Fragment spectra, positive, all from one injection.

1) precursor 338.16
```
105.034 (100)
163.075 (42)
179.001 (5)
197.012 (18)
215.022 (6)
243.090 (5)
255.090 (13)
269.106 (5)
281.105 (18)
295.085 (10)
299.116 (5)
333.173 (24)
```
No formula scored well. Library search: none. RT 5.5 min.

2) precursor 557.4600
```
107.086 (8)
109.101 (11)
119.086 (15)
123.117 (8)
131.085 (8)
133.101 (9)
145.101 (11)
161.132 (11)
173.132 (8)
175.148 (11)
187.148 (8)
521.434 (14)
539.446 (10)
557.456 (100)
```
Fragments with one fitting formula: 173.132 C13H17+, 161.132 C12H17+, 145.101 C11H13+, 133.101 C10H13+, 131.085 C10H11+, 119.086 C9H11+, 109.101 C8H13+, 107.086 C8H11+. No formula scored well. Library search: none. RT 5.4 min.

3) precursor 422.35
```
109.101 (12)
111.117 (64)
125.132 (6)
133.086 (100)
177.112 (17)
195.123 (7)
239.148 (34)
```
Fragments with one fitting formula: 133.086 C6H13O3+, 125.132 C9H17+, 111.117 C8H15+, 109.101 C8H13+. Commonly read as 133.086 (polyethylene glycol unit), though other structures fit. No formula scored well. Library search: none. RT 5.5 min.

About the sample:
The study covers: Homo sapiens, Felis catus
MS platform: qExactive
Extract: 70% methanol swab extract
Method: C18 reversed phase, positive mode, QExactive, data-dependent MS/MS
Study: Fermentation Festival Samples GNPS
Keywords: Fermentation
